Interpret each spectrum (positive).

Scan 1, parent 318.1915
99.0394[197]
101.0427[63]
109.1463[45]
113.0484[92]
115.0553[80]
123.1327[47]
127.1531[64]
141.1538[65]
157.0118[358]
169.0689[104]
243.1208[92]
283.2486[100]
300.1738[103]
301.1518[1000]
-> The ion is C15H28NO6+. A better scan would help confirm this. RT = 730 s

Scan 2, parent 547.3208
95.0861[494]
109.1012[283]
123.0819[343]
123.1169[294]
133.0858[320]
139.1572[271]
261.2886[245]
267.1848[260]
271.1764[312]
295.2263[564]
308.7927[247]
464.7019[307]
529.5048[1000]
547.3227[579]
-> Fragments with one fitting formula: 123.1169 C9H15+, 109.1012 C8H13+, 95.0861 C7H11+. No confident formula. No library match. RT = 730 s

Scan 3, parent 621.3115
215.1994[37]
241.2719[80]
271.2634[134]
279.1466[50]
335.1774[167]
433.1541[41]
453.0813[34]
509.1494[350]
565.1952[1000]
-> The ion is C33H51O7P2+. A better scan would help confirm this. Much of the strong signal is not assigned to this ion. RT = 733 s

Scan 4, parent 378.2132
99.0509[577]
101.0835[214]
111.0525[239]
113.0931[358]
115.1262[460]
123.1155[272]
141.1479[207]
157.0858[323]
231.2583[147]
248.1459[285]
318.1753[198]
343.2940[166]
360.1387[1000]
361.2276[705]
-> Ion formula probably C17H32NO8+. A better scan would help confirm this. RT = 733 s

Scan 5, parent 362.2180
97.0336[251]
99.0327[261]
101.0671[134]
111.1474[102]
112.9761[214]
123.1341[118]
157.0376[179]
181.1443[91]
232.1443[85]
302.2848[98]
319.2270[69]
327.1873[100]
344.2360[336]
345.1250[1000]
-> The ion is C17H32NO7+. A better scan would help confirm this. RT = 734 s

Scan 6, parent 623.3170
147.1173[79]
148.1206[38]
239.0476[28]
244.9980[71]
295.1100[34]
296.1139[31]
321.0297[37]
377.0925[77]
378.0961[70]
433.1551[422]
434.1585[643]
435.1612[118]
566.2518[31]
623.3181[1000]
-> Ion formula probably C33H51O7P2+. The selected precursor is its M+2 isotope peak. RT = 736 s

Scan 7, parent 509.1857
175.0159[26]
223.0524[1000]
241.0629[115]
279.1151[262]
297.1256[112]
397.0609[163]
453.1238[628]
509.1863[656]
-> Likely metal adduct ion. Estimated probability 0.66. RT = 738 s

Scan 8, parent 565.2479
104.1069[103]
159.0807[92] [C11H11O+]
193.0418[62]
215.1434[281] [C15H19O+]
223.0522[615] [C11H12O3P+]
241.0625[93] [C11H14O4P+]
271.2058[293] [C19H27O+]
279.1149[493] [C15H20O3P+]
297.1250[69] [C15H22O4P+]
335.1780[130]
397.0606[94] [C17H19O7P2+]
453.1235[536] [C21H27O7P2+]
509.1860[1000] [C25H35O7P2+ (loss of C4H8)]
565.2484[212] [C29H43O7P2+ precursor]
-> Ion formula probably C29H43O7P2+. Estimated probability 0.58. RT = 745 s

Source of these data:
Species: Homo sapiens
Instrument: LTQ Velos ETD
Study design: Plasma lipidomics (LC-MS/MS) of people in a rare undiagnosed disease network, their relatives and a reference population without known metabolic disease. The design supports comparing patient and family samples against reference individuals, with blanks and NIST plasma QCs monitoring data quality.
Method: LC-MS/MS lipidomics positive mode
Clinical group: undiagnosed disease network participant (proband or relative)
Material: blood plasma
Project: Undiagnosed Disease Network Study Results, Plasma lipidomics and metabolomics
